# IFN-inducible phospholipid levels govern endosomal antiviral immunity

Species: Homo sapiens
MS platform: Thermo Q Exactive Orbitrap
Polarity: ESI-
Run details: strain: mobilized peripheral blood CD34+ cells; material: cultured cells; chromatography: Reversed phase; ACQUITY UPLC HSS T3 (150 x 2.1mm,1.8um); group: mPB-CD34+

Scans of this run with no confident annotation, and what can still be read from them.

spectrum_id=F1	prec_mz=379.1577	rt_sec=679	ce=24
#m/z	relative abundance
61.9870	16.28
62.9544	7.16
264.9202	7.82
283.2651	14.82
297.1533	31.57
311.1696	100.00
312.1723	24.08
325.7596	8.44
Tentative composition C18H28NaO5S-. This ion alone may not settle the call.
Peaks: m/z 297.1533 C16H25O3S- loss of C2H3NaO2 | m/z 311.1696 C17H27O3S- loss of CHNaO2

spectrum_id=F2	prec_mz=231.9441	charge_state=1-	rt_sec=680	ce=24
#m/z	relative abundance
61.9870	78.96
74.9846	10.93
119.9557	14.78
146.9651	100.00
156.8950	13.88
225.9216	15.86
Probably not a sample metabolite as such: salt cluster ion, N3O9Na2-.

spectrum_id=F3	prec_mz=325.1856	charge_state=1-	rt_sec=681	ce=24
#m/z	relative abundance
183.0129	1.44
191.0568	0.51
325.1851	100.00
C18H29O3S-; most likely C18H30O3S as [M-H]-. No structure assigned. Class: Benzene and substituted derivatives. A better scan would help confirm this.
Structure candidates for C18H30O3S [M-H]-, most likely first: Dodecylbenzenesulfonic acid, CCCCCCCCCCCCc1ccc(S(=O)(=O)O)cc1 0.21 | 4-dodecan-3-ylbenzenesulfonic acid, CCCCCCCCCC(CC)c1ccc(S(=O)(=O)O)cc1 0.09 | 2-dodecylbenzenesulfonic acid, CCCCCCCCCCCCc1ccccc1S(=O)(=O)O 0.09 | 3-dodecylbenzenesulfonic acid, CCCCCCCCCCCCc1cccc(S(=O)(=O)O)c1 0.06 | 4-dodecan-2-ylbenzenesulfonic acid, CCCCCCCCCCC(C)c1ccc(S(=O)(=O)O)cc1 0.05 | not listed 0.50
Peaks: m/z 183.0129 C8H7O3S- | m/z 325.1851 C18H29O3S- precursor

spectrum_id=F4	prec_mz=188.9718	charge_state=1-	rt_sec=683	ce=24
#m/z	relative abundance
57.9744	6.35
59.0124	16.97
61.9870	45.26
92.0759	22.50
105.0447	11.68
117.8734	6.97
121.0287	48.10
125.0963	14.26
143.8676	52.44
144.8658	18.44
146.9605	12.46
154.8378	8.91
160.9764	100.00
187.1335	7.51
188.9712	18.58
Precursor loses CO to 160.9764, C2H2O to 146.9605. Formula: undetermined. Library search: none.

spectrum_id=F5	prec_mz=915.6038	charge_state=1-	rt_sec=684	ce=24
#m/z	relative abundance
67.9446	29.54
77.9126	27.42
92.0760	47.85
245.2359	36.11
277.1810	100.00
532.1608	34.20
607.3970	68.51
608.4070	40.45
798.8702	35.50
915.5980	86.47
[M-H]- of C56H84O10; best candidate, uncertain: CC(C)(C)c1cc(CCC(=O)OCC(CO)(COC(=O)CCc2cc(C(C)(C)C)c(O)c(C(C)(C)C)c2)COC(=O)CCc2cc(C(C)(C)C)c(O)c(C(C)(C)C)c2)cc(C(C)(C)C)c1O.

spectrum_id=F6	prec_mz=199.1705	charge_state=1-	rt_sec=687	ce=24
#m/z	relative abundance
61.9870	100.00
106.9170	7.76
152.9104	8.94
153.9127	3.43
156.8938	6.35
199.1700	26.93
Reads as inorganic or metal-containing ion. The spectrum may be mixed.

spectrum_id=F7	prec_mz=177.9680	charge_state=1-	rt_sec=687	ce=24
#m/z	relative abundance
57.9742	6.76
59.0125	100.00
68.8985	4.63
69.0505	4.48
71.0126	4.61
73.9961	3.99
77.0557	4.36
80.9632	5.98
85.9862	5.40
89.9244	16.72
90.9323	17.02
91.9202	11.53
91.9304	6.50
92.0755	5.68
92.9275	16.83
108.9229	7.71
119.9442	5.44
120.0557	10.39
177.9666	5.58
Reads as inorganic or metal-containing ion.

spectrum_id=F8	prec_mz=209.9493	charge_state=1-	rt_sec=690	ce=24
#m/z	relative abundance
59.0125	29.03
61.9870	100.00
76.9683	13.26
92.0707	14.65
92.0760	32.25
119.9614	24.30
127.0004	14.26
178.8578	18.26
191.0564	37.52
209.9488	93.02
Reads as inorganic or metal-containing ion. A better scan would help confirm this.

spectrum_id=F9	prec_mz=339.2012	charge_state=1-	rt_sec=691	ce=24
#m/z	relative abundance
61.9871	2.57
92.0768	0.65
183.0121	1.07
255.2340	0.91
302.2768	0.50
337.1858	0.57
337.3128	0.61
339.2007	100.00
Tentative composition C19H31O3S-.

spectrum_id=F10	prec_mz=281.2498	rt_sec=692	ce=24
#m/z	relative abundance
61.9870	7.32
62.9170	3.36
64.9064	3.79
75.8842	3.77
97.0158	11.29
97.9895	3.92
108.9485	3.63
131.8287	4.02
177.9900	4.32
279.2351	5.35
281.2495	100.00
Tentative composition C18H33O2-. A better scan would help confirm this.

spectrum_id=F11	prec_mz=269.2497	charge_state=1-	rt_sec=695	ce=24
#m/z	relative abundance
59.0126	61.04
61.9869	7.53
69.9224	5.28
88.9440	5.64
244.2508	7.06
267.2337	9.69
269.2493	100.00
Ion formula C17H33O2-; adduct and structure open. The spectrum may be mixed.

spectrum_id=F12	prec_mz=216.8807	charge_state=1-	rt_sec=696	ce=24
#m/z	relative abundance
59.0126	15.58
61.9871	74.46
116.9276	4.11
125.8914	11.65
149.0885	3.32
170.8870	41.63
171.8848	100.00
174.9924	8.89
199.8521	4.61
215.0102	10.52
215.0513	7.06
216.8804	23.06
Reads as inorganic or metal-containing ion.

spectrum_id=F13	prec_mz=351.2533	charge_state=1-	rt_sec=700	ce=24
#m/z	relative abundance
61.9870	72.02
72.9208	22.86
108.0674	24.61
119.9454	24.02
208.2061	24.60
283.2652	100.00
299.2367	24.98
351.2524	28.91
Ion formula C19H36NaO4-; adduct and structure open. This ion alone may not settle the call.

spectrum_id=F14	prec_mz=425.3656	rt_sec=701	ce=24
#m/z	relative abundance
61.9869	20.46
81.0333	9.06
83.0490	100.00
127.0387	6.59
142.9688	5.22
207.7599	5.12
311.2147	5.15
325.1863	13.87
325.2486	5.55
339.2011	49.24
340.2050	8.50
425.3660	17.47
Tentative composition C26H49O4-. A better scan would help confirm this.

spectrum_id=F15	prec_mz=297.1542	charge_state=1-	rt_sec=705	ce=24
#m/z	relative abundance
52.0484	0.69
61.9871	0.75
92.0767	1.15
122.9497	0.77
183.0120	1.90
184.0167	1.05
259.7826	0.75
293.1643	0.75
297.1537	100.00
Tentative composition C16H25O3S-.
